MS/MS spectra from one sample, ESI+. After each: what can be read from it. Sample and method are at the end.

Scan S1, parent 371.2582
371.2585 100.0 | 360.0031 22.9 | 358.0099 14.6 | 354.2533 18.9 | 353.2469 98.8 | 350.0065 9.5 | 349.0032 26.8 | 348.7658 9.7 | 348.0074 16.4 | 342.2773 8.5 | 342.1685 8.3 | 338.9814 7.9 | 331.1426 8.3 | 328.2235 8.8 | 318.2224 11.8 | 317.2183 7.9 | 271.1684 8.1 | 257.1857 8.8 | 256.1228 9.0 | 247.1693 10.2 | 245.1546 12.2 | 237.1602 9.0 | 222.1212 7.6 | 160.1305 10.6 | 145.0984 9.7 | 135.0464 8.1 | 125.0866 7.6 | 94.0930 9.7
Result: Best ion formula, uncertain: C24H35O3+. Eluted at 3.6 min.

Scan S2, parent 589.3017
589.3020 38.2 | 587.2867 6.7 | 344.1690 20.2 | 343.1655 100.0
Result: [M+H]+ of C33H40N4O6; best candidate, uncertain: C=CC1=C(C)C(CC2=NC(=Cc3[nH]c(CC4NC(=O)C(C)=C4CC)c(C)c3CCC(=O)O)C(CCC(=O)O)=C2C)NC1=O. Likely class: Tetrapyrroles and derivatives. Eluted at 3.7 min.
Chance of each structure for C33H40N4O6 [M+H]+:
C=CC1=C(C)C(CC2=NC(=Cc3[nH]c(CC4NC(=O)C(C)=C4CC)c(C)c3CCC(=O)O)C(CCC(=O)O)=C2C)NC1=O 0.59
not listed 0.41
Peaks:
589.3020 C33H41N4O6+ precursor
343.1655 C19H23N2O4+

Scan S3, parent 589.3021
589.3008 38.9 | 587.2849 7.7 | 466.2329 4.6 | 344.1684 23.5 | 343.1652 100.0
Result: [M+H]+ of C33H40N4O6; best candidate, uncertain: C=CC1=C(C)C(CC2=NC(=Cc3[nH]c(CC4NC(=O)C(C)=C4CC)c(C)c3CCC(=O)O)C(CCC(=O)O)=C2C)NC1=O. Likely class: Tetrapyrroles and derivatives. Eluted at 3.7 min.
Chance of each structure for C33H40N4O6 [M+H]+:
C=CC1=C(C)C(CC2=NC(=Cc3[nH]c(CC4NC(=O)C(C)=C4CC)c(C)c3CCC(=O)O)C(CCC(=O)O)=C2C)NC1=O 0.59
not listed 0.41
Peaks:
589.3008 C33H41N4O6+ precursor
466.2329 C26H32N3O5+ loss of C7H9NO
343.1652 C19H23N2O4+

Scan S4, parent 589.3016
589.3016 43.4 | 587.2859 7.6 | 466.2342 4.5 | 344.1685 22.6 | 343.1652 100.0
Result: [M+H]+ of C33H40N4O6; best candidate, uncertain: C=CC1=C(C)C(CC2=NC(=Cc3[nH]c(CC4NC(=O)C(C)=C4CC)c(C)c3CCC(=O)O)C(CCC(=O)O)=C2C)NC1=O. Likely class: Tetrapyrroles and derivatives. Eluted at 3.7 min.
Chance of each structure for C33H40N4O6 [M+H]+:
C=CC1=C(C)C(CC2=NC(=Cc3[nH]c(CC4NC(=O)C(C)=C4CC)c(C)c3CCC(=O)O)C(CCC(=O)O)=C2C)NC1=O 0.59
not listed 0.41
Peaks:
589.3016 C33H41N4O6+ precursor
343.1652 C19H23N2O4+

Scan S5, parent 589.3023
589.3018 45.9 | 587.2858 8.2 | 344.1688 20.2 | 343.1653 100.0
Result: [M+H]+ of C33H40N4O6; best candidate, uncertain: C=CC1=C(C)C(CC2=NC(=Cc3[nH]c(CC4NC(=O)C(C)=C4CC)c(C)c3CCC(=O)O)C(CCC(=O)O)=C2C)NC1=O. Likely class: Tetrapyrroles and derivatives. Eluted at 3.7 min.
Chance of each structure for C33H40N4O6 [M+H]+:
C=CC1=C(C)C(CC2=NC(=Cc3[nH]c(CC4NC(=O)C(C)=C4CC)c(C)c3CCC(=O)O)C(CCC(=O)O)=C2C)NC1=O 0.59
not listed 0.41
Peaks:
589.3018 C33H41N4O6+ precursor
343.1653 C19H23N2O4+

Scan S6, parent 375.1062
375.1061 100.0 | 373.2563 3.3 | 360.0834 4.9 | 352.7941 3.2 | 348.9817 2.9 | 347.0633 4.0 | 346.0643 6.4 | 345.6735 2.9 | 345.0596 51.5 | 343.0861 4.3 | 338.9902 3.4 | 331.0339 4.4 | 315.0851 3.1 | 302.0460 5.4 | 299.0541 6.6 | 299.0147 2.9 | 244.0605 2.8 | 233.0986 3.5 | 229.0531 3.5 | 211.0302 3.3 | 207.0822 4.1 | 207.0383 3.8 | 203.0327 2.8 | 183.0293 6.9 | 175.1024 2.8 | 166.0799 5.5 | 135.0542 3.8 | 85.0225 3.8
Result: Best ion formula, uncertain: C19H19O8+. Eluted at 3.8 min.
Peaks:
375.1061 C19H19O8+ precursor
345.0596 C17H13O8+ loss of C2H6
315.0851 C17H15O6+ loss of C2H4O2
299.0541 C16H11O6+ loss of C3H8O2
203.0327 C11H7O4+ loss of C8H12O4
183.0293 C8H7O5+ loss of C11H12O3

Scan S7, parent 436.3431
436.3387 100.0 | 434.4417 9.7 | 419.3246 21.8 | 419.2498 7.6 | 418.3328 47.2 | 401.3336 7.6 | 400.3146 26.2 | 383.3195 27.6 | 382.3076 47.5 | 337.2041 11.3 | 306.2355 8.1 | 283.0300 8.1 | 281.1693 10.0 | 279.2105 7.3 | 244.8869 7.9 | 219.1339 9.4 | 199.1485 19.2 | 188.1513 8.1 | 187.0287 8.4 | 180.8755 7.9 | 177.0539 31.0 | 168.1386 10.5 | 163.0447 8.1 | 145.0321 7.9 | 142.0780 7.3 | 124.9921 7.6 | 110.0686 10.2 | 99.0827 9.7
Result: Best ion formula, uncertain: C26H46NO4+. Eluted at 3.8 min.

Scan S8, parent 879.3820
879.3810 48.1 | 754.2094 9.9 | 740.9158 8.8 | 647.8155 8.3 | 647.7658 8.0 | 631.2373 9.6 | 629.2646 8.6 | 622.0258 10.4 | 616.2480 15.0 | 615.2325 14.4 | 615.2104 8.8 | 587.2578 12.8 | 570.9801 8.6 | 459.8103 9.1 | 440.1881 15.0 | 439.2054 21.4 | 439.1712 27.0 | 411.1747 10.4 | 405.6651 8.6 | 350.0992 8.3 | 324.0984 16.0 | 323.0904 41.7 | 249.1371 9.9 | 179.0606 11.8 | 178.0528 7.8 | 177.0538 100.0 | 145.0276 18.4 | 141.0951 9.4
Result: Best ion formula, uncertain: C48H55N4O12+. This scan alone may not settle the call. Eluted at 3.8 min.
Peaks:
879.3810 C48H55N4O12+ precursor
631.2373 C33H35N4O9+
629.2646 C39H37N2O6+
616.2480 C30H38N3O11+
615.2325 C34H35N2O9+
615.2104 C37H31N2O7+
587.2578 C30H39N2O10+
439.1712 C20H27N2O9+
324.0984 C19H16O5+•
323.0904 C19H15O5+
249.1371 C17H17N2+
177.0538 C10H9O3+
145.0276 C9H5O2+

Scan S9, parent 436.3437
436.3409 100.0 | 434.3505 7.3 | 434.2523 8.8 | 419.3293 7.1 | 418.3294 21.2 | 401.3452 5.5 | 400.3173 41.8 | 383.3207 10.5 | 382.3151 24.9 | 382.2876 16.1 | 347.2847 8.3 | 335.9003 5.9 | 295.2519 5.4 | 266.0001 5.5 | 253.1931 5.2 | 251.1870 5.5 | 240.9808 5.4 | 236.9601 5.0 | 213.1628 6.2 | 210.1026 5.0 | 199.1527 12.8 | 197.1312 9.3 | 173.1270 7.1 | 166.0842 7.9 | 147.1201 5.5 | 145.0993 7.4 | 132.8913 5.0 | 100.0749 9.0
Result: Best ion formula, uncertain: C26H46NO4+. This scan alone may not settle the call. Eluted at 3.8 min.

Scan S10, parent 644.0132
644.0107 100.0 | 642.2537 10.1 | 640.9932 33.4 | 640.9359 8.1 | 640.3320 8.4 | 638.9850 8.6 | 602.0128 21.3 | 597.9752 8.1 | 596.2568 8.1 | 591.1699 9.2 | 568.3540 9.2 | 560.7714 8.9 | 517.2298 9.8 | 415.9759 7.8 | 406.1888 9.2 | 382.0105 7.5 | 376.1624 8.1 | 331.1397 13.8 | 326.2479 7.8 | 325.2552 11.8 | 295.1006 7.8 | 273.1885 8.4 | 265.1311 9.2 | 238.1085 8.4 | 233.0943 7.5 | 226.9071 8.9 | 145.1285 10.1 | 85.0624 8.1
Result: Formula: undetermined. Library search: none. Eluted at 3.8 min.

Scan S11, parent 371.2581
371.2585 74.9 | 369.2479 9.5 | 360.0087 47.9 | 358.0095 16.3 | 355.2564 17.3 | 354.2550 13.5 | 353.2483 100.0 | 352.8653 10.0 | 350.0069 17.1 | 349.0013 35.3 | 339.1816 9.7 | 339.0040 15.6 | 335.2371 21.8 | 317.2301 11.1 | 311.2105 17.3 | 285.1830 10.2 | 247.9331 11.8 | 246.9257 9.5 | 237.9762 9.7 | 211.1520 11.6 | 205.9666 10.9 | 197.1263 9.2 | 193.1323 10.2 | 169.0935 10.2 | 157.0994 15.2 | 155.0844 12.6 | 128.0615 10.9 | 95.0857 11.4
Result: Composition C24H35O3+; not identified further. Eluted at 3.9 min.

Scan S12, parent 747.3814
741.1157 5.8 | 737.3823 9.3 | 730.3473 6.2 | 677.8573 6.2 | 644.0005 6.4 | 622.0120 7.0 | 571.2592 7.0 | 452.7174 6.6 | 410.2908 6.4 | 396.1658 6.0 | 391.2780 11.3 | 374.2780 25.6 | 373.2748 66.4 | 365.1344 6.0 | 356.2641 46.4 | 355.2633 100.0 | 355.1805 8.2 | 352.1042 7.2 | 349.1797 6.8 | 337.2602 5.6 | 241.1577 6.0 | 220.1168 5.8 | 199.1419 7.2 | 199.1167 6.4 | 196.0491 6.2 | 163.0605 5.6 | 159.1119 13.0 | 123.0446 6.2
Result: Best ion formula, uncertain: C36H59O16+. Eluted at 3.9 min.

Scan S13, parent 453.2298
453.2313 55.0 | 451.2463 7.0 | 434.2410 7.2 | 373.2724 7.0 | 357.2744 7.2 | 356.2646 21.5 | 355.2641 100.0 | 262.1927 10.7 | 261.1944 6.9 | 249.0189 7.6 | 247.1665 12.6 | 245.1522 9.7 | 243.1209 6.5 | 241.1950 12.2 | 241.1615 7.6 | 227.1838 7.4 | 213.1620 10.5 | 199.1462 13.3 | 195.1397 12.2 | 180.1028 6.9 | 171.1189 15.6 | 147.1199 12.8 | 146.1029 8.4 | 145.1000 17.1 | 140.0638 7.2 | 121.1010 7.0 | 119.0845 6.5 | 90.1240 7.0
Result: Best ion formula, uncertain: C24H37O6S+. Eluted at 3.9 min.

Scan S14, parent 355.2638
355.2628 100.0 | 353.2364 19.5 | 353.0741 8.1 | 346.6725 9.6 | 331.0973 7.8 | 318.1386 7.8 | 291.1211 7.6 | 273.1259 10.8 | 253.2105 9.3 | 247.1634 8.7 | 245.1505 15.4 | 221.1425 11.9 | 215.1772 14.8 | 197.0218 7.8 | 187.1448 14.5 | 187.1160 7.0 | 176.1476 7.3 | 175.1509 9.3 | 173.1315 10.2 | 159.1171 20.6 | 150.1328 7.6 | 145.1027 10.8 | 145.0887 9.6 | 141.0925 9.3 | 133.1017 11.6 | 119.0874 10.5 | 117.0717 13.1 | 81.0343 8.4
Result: Composition C24H35O2+; not identified further. This scan alone may not settle the call. Eluted at 4.0 min.

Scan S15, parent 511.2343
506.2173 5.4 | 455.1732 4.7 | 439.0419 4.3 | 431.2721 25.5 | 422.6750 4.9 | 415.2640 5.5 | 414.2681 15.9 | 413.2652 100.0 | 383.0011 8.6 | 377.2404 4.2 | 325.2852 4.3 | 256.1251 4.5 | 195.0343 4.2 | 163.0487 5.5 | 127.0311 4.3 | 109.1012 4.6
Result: C24H40NaO8S+; most likely C24H40O8S as [M+Na]+. No structure assigned. Likely class: Steroids and steroid derivatives. Eluted at 4.0 min.
Peaks:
413.2652 C24H38NaO4+ loss of H2O4S
109.1012 C8H13+

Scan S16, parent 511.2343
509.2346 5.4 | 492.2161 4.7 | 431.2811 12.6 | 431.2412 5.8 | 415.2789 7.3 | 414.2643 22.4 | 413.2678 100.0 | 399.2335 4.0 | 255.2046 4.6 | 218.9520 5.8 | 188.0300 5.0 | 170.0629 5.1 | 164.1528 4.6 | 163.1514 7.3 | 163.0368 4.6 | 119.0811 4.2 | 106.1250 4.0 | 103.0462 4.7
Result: C24H40NaO8S+; most likely C24H40O8S as [M+Na]+. No structure assigned. Eluted at 4.0 min.

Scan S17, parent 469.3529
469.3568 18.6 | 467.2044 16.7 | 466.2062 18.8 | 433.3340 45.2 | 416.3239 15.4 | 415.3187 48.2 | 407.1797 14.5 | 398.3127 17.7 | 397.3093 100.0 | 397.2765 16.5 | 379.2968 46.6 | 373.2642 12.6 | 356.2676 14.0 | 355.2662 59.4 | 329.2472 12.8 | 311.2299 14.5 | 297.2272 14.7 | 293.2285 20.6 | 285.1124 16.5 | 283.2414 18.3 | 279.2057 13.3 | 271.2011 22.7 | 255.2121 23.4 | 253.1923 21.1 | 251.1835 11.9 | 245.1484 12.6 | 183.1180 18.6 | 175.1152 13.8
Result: Composition C27H49O6+; not identified further. This scan alone may not settle the call. Eluted at 4.0 min.

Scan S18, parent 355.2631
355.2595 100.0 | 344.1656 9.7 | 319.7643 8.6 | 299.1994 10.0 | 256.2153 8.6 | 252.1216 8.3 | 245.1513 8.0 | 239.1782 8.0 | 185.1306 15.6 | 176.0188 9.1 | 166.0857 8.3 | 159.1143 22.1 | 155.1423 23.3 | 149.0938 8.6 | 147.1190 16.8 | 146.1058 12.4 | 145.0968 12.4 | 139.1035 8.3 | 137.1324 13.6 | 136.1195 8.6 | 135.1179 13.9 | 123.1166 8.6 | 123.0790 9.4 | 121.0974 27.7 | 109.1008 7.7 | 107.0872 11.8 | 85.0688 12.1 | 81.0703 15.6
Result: Precursor loses C4H8 to 299.1994. By mass alone: 155.1423 C10H19O+, 145.0968 C6H13N2O2+, 137.1324 C10H17+, 123.1166 C9H15+, 121.0974 C4H13N2O2+, 109.1008 C8H13+. Formula: undetermined. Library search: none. Eluted at 4.0 min.

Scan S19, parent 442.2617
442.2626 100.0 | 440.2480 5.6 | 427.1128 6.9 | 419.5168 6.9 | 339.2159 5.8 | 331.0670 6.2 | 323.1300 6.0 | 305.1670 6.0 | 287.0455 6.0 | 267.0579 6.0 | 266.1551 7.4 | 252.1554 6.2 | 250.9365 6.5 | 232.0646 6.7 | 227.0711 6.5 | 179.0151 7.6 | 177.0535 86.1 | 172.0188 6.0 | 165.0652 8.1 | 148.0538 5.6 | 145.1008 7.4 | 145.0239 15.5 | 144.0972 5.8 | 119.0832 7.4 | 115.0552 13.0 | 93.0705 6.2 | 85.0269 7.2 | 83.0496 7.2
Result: By mass alone: 145.1008 C11H13+. Formula: undetermined. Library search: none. Eluted at 4.0 min.

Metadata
Sample origin: Homo sapiens
Instrument: impact
Study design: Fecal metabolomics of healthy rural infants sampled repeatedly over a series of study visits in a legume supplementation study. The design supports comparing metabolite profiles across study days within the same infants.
Time: day 18
Method: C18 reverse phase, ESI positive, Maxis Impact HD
Extract: ethanol-water (9:1)
Clinical group: healthy
Material: feces
Data set: Malawi Legume Study
Accession: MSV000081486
